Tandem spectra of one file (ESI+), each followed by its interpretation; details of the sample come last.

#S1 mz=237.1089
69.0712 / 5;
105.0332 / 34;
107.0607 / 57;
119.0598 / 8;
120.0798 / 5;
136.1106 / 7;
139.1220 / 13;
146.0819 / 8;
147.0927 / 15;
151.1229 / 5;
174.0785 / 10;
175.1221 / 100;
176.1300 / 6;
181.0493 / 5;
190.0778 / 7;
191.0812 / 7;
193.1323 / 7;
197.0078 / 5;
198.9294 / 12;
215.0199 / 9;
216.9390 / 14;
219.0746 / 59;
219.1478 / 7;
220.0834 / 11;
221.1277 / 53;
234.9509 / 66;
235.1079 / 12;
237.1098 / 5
By mass alone: 119.0598 C7H7N2+. Retention time: 2.4 min.

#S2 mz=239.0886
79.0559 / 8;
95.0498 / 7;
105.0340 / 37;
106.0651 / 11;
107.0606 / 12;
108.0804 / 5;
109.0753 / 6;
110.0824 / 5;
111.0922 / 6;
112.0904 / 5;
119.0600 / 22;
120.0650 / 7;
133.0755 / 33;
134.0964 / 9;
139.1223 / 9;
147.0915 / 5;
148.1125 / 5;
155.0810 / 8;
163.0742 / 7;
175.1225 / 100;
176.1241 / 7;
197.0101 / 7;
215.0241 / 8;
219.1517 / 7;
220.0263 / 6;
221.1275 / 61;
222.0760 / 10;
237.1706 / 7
By mass alone: 147.0915 C9H11N2+, 134.0964 C9H12N+, 133.0755 C8H9N2+, 119.0600 C7H7N2+, 109.0753 C6H9N2+, 106.0651 C7H8N+, 95.0498 C6H7O+. Retention time: 2.5 min.

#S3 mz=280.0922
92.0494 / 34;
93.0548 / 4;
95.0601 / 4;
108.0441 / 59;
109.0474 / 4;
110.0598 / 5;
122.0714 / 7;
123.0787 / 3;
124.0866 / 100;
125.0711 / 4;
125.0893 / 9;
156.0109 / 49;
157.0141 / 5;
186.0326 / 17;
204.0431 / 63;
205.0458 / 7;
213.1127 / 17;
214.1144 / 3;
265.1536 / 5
Candidate ion formulas, none certain: C8H20NNaO6P+ 0.16. By mass alone: 92.0494 C6H6N+. Retention time: 2.5 min.

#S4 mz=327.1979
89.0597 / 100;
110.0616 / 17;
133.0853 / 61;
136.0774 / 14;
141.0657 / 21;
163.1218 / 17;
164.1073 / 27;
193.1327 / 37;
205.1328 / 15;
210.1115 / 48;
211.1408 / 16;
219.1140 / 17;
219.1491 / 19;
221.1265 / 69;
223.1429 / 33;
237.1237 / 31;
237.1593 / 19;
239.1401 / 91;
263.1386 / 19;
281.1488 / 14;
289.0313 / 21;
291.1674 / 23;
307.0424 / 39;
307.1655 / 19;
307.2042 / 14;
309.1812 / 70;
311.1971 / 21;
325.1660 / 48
By mass alone: 89.0597 C4H9O2+. Often a marker: 89.0597 (polyethylene glycol unit); isomers are possible. Retention time: 2.6 min.

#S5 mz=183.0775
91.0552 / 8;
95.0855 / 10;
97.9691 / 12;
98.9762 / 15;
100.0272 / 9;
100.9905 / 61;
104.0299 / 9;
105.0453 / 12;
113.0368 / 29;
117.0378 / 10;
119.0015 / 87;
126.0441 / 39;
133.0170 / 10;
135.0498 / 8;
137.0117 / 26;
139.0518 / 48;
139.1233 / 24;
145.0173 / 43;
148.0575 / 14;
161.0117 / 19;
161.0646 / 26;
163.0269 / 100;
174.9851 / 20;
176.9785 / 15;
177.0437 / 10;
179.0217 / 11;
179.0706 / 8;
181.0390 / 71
By mass alone: 95.0855 C7H11+, 91.0552 C7H7+. Retention time: 2.6 min.

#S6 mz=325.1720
83.0499 / 2 = C5H7O+;
84.0807 / 3 = C5H10N+;
101.0581 / 4;
105.0339 / 2 = C7H5O+;
125.0702 / 3 = C6H9N2O+;
126.0531 / 5 = C4H9NNaO2+;
130.0859 / 3 = C6H12NO2+;
161.1064 / 8 = C10H13N2+;
177.0443 / 3;
195.0550 / 3;
196.0953 / 2;
207.1115 / 13;
208.1161 / 2;
215.0195 / 2;
217.0754 / 2;
225.1226 / 25 = C11H17N2O3+;
265.1548 / 3 = C14H21N2O3+ (H5NaO2 lost);
267.1689 / 5;
291.1723 / 4;
306.1785 / 3;
307.0404 / 2;
307.1606 / 13 = C14H24N2NaO4+ (H2O lost);
308.1696 / 2;
309.1806 / 10;
310.1858 / 2;
323.1462 / 9;
323.1988 / 4;
325.1740 / 100 = C14H26N2NaO5+ precursor
Best ion formula, uncertain: C14H26N2NaO5+. Another ion of the same compound would help confirm this. Retention time: 2.7 min.

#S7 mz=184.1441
81.0681 / 6;
83.0846 / 13 = C6H11+;
84.9598 / 10;
95.0481 / 9 = C6H7O+ (C3H11N3 lost);
102.9728 / 5;
108.0680 / 5;
109.0752 / 6 = C6H9N2+ (C3H9NO lost);
110.0600 / 8 = C6H8NO+ (C3H10N2 lost);
113.0598 / 5;
114.1269 / 100 = C7H16N+ (C2H2N2O lost);
115.1288 / 5;
123.0797 / 9 = C8H11O+ (CH7N3 lost);
124.0744 / 11 = C7H10NO+ (C2H8N2 lost);
138.0930 / 7;
138.9631 / 7;
139.1222 / 15 = C8H15N2+ (CH3NO lost);
142.0201 / 5;
142.9856 / 7;
156.1502 / 8 = C8H18N3+ (CO lost);
156.9736 / 6;
158.9712 / 7;
159.0312 / 5;
163.0262 / 5;
174.9852 / 21;
176.9807 / 13;
184.1445 / 20 = C9H18N3O+ precursor
Likely formula C9H17N3O ([M+H]+, ion C9H18N3O+). Class: Carboxylic acids and derivatives. A better scan would help confirm this. Retention time: 2.7 min.
Chance of each structure for C9H17N3O [M+H]+: CCCCCC1C(=O)N=C(N)N1C (in silico): 0.13 | other: 0.87

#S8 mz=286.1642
70.0669 / 6;
117.0702 / 6 = C9H9+;
126.0553 / 11 = C6H8NO2+;
128.0699 / 9 = C6H10NO2+;
135.0826 / 6;
142.0861 / 11 = C7H12NO2+;
144.0651 / 48 = C6H10NO3+;
145.0650 / 6 = C10H9O+;
153.0543 / 9 = C8H9O3+;
154.0494 / 12 = C7H8NO3+;
162.0914 / 5;
167.0711 / 19 = C9H11O3+;
168.0759 / 10;
172.0593 / 100 = C7H10NO4+;
173.0640 / 7;
177.0432 / 5;
195.0522 / 6;
195.1023 / 6 = C11H15O3+ (C3H9NO2 lost);
215.0207 / 6;
215.0610 / 14;
233.0696 / 18;
235.0486 / 8;
240.1581 / 10 = C13H22NO3+ (CH2O2 lost);
244.9376 / 7;
249.1592 / 8;
266.1427 / 23;
267.1670 / 11;
284.1560 / 45
Best ion formula, uncertain: C14H24NO5+. Retention time: 2.8 min.

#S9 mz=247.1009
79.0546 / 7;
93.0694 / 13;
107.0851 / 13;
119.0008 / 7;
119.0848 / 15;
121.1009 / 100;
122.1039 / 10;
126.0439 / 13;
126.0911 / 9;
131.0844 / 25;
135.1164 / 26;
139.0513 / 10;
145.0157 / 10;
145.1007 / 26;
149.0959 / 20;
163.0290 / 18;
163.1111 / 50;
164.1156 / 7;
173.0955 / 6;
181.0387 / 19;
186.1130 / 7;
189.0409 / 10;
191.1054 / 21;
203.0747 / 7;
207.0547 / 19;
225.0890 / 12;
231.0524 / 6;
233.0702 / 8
Candidate ion formulas, none certain: C12H15N4S+ 0.24. By mass alone: 145.1007 C11H13+, 135.1164 C10H15+, 121.1009 C9H13+, 119.0848 C9H11+, 107.0851 C8H11+, 93.0694 C7H9+, 79.0546 C6H7+. Retention time: 2.9 min.

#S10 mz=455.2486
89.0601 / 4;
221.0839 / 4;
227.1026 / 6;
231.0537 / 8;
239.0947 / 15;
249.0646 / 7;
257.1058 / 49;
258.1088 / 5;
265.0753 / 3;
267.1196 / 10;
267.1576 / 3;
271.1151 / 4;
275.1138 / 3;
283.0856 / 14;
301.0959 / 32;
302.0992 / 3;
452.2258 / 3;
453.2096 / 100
Best ion formula, uncertain: C20H39O11+. A better scan would help confirm this. Much of the strong signal is not assigned to this ion. Retention time: 2.9 min.

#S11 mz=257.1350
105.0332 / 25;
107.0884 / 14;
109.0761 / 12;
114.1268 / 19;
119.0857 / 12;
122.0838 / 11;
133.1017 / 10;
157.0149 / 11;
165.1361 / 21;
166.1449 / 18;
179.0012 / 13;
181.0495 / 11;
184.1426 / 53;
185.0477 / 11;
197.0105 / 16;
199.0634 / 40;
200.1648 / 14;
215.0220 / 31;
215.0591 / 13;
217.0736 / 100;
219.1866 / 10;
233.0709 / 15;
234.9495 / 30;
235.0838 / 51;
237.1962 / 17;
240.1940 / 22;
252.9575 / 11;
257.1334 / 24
By mass alone: 133.1017 C10H13+, 119.0857 C9H11+, 114.1268 C7H16N+. Retention time: 3.0 min.

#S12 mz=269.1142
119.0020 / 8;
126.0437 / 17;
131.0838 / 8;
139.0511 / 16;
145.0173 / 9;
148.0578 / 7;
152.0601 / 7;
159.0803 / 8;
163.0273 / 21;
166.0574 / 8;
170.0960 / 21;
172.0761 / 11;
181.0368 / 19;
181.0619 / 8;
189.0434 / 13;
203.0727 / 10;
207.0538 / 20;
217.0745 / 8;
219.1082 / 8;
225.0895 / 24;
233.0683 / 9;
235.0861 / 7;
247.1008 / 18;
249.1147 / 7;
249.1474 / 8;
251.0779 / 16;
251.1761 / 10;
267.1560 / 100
Best ion formula, uncertain: C15H18NaO3+. Another ion of the same compound would help confirm this. Much of the strong signal is not assigned to this ion. Retention time: 3.1 min.

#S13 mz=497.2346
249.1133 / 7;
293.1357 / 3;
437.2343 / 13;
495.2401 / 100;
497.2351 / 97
Best ion formula, uncertain: C20H42KO11+. Another ion of the same compound would help confirm this. Retention time: 3.1 min.

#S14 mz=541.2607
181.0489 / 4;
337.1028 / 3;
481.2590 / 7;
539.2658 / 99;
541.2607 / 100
Best ion formula, uncertain: C22H46KO12+. Another ion of the same compound would help confirm this. Retention time: 3.2 min.

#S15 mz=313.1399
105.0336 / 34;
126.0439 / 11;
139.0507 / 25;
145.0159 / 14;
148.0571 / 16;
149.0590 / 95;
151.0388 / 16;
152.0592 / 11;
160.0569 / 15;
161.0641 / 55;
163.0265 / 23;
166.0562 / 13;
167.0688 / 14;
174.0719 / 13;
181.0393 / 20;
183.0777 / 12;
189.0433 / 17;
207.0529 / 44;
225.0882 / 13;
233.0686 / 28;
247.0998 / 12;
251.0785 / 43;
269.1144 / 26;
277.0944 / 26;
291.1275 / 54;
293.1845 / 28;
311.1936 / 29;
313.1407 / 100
Probably not a sample metabolite as such: calcium adduct ion, CaC14H27NO2S+. Retention time: 3.3 min.

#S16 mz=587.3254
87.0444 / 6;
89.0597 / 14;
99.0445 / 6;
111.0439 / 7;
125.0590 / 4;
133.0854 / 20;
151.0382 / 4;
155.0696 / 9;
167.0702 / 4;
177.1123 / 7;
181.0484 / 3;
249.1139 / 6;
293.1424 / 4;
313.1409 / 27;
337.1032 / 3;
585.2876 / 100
Best ion formula, uncertain: C26H51O14+. Much of the strong signal is not assigned to this ion. Retention time: 3.3 min.

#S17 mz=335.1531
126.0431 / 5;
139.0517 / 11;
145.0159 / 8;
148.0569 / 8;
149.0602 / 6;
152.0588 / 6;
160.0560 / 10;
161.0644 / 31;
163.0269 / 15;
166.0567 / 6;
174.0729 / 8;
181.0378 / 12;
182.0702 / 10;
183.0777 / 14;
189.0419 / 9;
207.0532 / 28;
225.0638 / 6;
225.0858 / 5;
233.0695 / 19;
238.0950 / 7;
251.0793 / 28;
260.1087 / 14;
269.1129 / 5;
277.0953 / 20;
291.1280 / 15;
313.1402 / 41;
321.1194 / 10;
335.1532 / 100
Reads as metal adduct ion. Retention time: 3.3 min.

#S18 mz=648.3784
87.0445 / 14 = C4H7O2+;
89.0600 / 46 = C4H9O2+;
99.0426 / 7;
111.0444 / 13 = C6H7O2+;
129.0550 / 6 = C6H9O3+;
131.0700 / 6 = C6H11O3+;
133.0855 / 65 = C6H13O3+;
134.0889 / 8;
137.0594 / 11 = C8H9O2+;
155.0698 / 27 = C8H11O3+;
173.0796 / 6 = C8H13O4+;
175.0963 / 7 = C8H15O4+;
177.1111 / 31 = C8H17O4+;
181.0482 / 16 = C9H9O4+;
221.1376 / 6 = C10H21O5+;
243.1221 / 8 = C12H19O5+;
267.1559 / 25;
287.1487 / 9 = C14H23O6+;
301.1289 / 6 = C14H21O7+;
305.1525 / 6 = C21H21O2+;
337.1039 / 100;
338.1087 / 19;
401.1827 / 11;
631.3532 / 31 = C28H55O15+ (NH3 lost);
632.3564 / 11;
646.2821 / 6;
646.3655 / 6;
648.3794 / 6 = C28H58NO15+ precursor
Likely formula C28H54O15 ([M+NH4]+, ion C28H58NO15+). Retention time: 3.4 min.
Chance of each structure for C28H54O15 [M+NH4]+: O=C(O)CCCCC(=O)OCCOCCOCCOCCOCCOCCOCCOCCOCCOCCOCCO: 0.04 | OCCOCCOCCOCCOCCOCCOC1COC2C(OCCOCCOCCOCCOCCO)COC12 (in silico): 0.03 | O=C(CCCCC(=O)OCCOCCOCCOCCOCCOCCO)OCCOCCOCCOCCOCCO (in silico): 0.03 | other: 0.90

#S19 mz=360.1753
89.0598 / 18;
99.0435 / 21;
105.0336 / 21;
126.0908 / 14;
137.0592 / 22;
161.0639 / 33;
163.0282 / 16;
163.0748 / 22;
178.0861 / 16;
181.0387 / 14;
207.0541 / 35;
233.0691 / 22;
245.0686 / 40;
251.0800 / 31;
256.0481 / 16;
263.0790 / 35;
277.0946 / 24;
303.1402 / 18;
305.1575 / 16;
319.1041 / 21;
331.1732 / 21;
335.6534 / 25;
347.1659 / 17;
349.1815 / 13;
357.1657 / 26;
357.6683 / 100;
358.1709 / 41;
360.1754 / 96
Reads as metal adduct ion. Retention time: 3.4 min.

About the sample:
Species: Homo sapiens
MS platform: impact
Study design: Untargeted LC-MS/MS metabolomics of human urine and stool samples from people with type 1 diabetes and non-diabetic controls, with normal or overweight status. The design supports comparing disease groups and body-weight groups.
This injection: material: Urine; method: C18 RP-UHPLC, positive mode, Bruker Maxis Impact
Dataset: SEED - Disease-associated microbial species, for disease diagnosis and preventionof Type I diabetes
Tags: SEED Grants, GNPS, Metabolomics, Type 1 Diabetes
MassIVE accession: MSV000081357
